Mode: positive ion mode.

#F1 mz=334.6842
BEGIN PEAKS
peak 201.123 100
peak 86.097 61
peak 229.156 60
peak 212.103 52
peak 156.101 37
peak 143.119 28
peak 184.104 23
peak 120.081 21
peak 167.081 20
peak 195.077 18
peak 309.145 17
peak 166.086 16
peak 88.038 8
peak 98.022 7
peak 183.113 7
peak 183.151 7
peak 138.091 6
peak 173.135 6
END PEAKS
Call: Fragments with one fitting formula: 120.081 C8H10N+, 86.097 C5H12N+. Possible markers: 120.081 (phenylalanine immonium), 86.097 (leucine or isoleucine immonium). Retention time: 2.6 min.

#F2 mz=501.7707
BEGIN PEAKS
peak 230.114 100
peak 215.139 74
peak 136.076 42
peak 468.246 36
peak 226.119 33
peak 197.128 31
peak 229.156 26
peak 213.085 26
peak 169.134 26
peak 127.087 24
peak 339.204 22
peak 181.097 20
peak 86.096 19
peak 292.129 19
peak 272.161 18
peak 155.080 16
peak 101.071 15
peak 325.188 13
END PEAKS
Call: Fragments with one fitting formula: 136.076 C8H10NO+, 101.071 C4H9N2O+, 86.096 C5H12N+. Possible markers: 136.076 (tyrosine immonium), 86.096 (leucine or isoleucine immonium). Retention time: 2.7 min.

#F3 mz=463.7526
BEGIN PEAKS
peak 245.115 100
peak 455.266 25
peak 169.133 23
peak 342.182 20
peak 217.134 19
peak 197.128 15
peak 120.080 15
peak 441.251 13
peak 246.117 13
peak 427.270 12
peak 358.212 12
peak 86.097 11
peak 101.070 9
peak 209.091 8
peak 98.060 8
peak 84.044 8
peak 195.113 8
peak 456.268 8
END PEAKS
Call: Fragments with one fitting formula: 120.080 C8H10N+, 101.070 C4H9N2O+, 86.097 C5H12N+, 84.044 C4H6NO+. Retention time: 2.7 min.

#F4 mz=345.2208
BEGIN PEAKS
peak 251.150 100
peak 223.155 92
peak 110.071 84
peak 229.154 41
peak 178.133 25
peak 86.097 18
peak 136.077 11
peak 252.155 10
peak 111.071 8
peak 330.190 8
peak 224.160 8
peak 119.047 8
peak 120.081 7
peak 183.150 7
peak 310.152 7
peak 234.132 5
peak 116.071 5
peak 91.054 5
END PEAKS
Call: Reads as magnesium adduct ion (MgC13H34N2O5Na+). (p = 0.51). Retention time: 2.8 min.

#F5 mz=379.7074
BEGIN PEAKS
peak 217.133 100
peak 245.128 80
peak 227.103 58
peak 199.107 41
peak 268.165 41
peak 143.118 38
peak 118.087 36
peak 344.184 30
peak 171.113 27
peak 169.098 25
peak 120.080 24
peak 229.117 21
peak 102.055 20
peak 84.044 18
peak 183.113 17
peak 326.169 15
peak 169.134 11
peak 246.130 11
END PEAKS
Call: Fragments with one fitting formula: 169.134 C9H17N2O+, 120.080 C8H10N+, 118.087 C5H12NO2+, 102.055 C4H8NO2+, 84.044 C4H6NO+. Possible markers: 120.080 (phenylalanine immonium), 84.044 (glutamate or glutamine fragment). Retention time: 2.8 min.

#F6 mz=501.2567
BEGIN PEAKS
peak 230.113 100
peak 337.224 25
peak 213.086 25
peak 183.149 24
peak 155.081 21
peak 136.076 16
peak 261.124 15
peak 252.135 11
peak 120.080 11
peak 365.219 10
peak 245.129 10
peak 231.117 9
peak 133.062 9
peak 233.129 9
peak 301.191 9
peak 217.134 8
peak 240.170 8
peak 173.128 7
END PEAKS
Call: Fragments with one fitting formula: 120.080 C8H10N+. Retention time: 2.8 min.

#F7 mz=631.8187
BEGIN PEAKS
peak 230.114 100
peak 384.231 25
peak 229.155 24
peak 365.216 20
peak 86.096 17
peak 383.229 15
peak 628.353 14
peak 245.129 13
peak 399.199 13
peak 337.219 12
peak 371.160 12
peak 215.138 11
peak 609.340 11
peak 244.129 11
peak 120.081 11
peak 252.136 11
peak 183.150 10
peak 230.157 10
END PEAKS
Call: Fragments with one fitting formula: 120.081 C8H10N+, 86.096 C5H12N+. Possible markers: 86.096 (leucine or isoleucine immonium). Retention time: 2.8 min.

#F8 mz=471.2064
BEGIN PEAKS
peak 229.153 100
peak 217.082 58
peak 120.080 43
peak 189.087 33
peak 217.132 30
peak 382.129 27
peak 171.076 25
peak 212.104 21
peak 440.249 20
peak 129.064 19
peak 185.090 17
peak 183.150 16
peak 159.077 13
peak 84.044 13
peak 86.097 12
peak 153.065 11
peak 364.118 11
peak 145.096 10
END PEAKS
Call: Fragments with one fitting formula: 171.076 C7H11N2O3+, 145.096 C6H13N2O2+, 120.080 C8H10N+, 86.097 C5H12N+, 84.044 C4H6NO+. Possible markers: 120.080 (phenylalanine immonium). Retention time: 2.9 min.

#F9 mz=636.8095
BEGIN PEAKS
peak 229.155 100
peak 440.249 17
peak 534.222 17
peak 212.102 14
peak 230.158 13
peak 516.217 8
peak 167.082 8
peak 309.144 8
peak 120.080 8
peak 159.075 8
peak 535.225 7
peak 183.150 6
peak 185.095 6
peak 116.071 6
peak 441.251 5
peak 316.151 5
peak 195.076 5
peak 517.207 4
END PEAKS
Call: Fragments with one fitting formula: 120.080 C8H10N+, 116.071 C5H10NO2+. Retention time: 2.9 min.

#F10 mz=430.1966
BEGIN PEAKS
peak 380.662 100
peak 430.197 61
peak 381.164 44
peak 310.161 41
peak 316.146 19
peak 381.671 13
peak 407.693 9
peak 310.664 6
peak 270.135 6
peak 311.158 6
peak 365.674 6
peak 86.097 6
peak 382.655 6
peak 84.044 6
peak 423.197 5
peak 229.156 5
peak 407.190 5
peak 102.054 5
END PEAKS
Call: Fragments with one fitting formula: 86.097 C5H12N+, 84.044 C4H6NO+. Retention time: 2.9 min.

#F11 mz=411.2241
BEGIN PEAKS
peak 169.134 100 (C9H17N2O+)
peak 215.138 58 (C10H19N2O3+ loss of C9H12N2O3)
peak 197.127 53
peak 84.044 53 (C4H6NO+)
peak 367.236 48 (C18H31N4O4+ loss of CO2)
peak 167.080 27
peak 213.086 23 (C9H13N2O4+ loss of C10H18N2O2)
peak 195.076 21 (C9H11N2O3+)
peak 241.081 19 (C10H13N2O5+ loss of C9H18N2O)
peak 368.239 18
peak 409.213 16
peak 338.133 15 (C15H20N3O6+ loss of C4H11N)
peak 155.082 14 (C7H11N2O2+)
peak 272.157 13
peak 127.087 13 (C6H11N2O+)
peak 102.054 13 (C4H8NO2+)
peak 226.153 13
peak 198.130 13
END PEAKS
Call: Tentative composition C19H31N4O6+. A better scan would help confirm this. (p = 0.77). Retention time: 2.9 min.

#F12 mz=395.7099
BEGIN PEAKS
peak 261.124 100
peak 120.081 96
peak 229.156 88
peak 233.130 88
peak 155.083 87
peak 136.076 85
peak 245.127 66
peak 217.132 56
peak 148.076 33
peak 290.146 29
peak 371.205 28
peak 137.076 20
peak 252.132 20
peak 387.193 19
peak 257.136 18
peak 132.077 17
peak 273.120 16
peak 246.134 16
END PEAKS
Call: Fragments with one fitting formula: 136.076 C8H10NO+, 120.081 C8H10N+. Possible markers: 136.076 (tyrosine immonium), 120.081 (phenylalanine immonium). Retention time: 3.0 min.

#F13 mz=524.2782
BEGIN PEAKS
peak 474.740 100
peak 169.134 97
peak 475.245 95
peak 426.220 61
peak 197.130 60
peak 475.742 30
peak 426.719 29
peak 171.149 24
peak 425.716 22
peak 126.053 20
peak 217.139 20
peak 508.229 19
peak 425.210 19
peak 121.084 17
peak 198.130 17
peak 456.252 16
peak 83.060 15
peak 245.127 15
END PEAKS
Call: Fragments with one fitting formula: 169.134 C9H17N2O+, 83.060 C4H7N2+. Retention time: 3.0 min.

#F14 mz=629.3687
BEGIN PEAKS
peak 155.083 100
peak 229.156 77 (C11H21N2O3+)
peak 383.228 59 (C18H31N4O5+)
peak 127.085 43
peak 86.098 40
peak 211.144 35 (C11H19N2O2+)
peak 217.136 35
peak 183.149 34 (C10H19N2O+)
peak 120.080 34 (C8H10N+)
peak 328.222 31 (C16H30N3O4+)
peak 286.177 30 (C13H24N3O4+)
peak 384.224 26 (C17H30N5O5+)
peak 245.126 23
peak 129.103 19 (C6H13N2O+)
peak 84.081 15 (C5H10N+)
peak 159.093 15
peak 284.141 14
peak 102.055 14 (C4H8NO2+)
END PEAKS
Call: Tentative composition C32H49N6O7+. A better scan would help confirm this. (p = 0.75). Retention time: 3.0 min.
Possible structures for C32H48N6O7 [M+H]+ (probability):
CCC(C)C(NC(=O)C1CCCN1C(=O)C(Cc1ccccc1)NC(=O)C1CCCN1C(=O)CN)C(=O)NC(C(=O)O)C(C)C, p=0.15
not listed, p=0.85

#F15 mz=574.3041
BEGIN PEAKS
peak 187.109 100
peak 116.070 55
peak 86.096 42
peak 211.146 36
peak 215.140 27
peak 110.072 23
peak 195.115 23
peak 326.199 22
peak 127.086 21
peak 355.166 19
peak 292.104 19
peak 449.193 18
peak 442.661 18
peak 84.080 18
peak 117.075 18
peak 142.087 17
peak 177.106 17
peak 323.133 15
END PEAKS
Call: Fragments with one fitting formula: 116.070 C5H10NO2+, 86.096 C5H12N+, 84.080 C5H10N+. Possible markers: 86.096 (leucine or isoleucine immonium), 84.080 (lysine or pipecolate immonium). Retention time: 3.0 min.

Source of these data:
Species: Gardnerella vaginalis
Mass spectrometer: maXis
This injection: time: 72 h anaerobic incubation; extract: methanol; material: bacterial culture; strain: Gardnerella vaginalis JCP7659; medium: reinforced clostridial medium with bile salts; method: polar C18 reverse phase, positive ESI, maXis Q-ToF
Study: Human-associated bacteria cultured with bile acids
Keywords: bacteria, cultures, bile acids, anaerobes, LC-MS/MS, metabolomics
